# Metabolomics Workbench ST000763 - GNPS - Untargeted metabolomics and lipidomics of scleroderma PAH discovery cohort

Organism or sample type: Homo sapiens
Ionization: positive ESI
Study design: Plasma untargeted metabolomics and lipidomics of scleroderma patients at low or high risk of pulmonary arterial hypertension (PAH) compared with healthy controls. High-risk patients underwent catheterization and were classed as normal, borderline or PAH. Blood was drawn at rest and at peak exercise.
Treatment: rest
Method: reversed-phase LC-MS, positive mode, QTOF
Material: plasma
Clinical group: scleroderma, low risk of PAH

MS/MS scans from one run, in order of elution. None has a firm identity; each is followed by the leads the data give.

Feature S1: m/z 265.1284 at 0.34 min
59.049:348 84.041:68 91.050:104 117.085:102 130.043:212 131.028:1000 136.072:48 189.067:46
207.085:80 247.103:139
Tentative composition C11H21O7+. Another ion of the same compound would help confirm this.

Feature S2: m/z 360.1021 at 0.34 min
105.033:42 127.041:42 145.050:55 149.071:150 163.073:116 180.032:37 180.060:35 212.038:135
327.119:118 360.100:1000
Tentatively Omeprazole sulfide 5-carboxylic acid, COc1ccc2nc(SCc3ncc(C(=O)O)c(OC)c3C)[nH]c2c1 (C17H17N3O4S, [M+H]+).
Candidates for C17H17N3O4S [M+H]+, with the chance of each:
Omeprazole sulfide 5-carboxylic acid, COc1ccc2nc(SCc3ncc(C(=O)O)c(OC)c3C)[nH]c2c1, p=0.56
COC(=O)c1c[nH]c(CSc2nc3ccc(OC)cc3[nH]2)c(C)c1=O (in silico), p=0.03
none of these, p=0.41
Peak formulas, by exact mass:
105.033 C7H5O+
127.041 C9H5N+•
145.050 C6H9O4+
149.071 C8H9N2O+
163.073 C8H9N3O+•
180.032 C5H10NO4S+
212.038 C9H10NO3S+
327.119 C17H17N3O4+•
360.100 precursor

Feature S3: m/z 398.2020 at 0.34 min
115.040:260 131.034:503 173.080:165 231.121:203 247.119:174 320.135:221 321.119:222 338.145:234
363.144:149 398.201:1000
Fragments with one fitting formula: 115.040 C5H7O3+.

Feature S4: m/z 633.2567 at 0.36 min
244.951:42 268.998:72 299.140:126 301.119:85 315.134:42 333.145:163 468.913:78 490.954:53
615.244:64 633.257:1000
Tentative composition C33H37N4O9+. This spectrum alone may not be enough to confirm it.
Peak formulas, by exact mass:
299.140 C17H19N2O3+
301.119 C16H17N2O4+
315.134 C17H19N2O4+
333.145 C17H21N2O5+
615.244 C33H35N4O8+ (H2O lost)
633.257 precursor

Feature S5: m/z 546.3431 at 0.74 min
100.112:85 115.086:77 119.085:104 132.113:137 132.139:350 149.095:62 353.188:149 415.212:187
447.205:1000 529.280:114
Fragments with one fitting formula: 132.139 C7H18NO+, 132.113 C5H14N3O+, 119.085 C9H11+, 115.086 C5H11N2O+, 100.112 C6H14N+.

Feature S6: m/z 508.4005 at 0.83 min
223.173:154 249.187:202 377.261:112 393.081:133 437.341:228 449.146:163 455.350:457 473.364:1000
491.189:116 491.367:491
Tentative composition C30H54NO5+. This scan alone may not settle the call.
Peak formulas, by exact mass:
437.341 C30H45O2+ (H9NO3 lost)
455.350 C30H47O3+ (2 H2O + NH3 lost)
473.364 C30H49O4+ (H2O + NH3 lost)

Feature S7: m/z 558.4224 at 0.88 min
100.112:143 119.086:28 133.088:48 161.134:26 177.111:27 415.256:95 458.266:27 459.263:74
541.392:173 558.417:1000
Fragments with one fitting formula: 119.086 C9H11+, 100.112 C6H14N+.

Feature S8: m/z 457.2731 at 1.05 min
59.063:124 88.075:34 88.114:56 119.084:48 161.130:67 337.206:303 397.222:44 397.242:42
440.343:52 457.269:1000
Fragments with one fitting formula: 88.075 C4H10NO+.
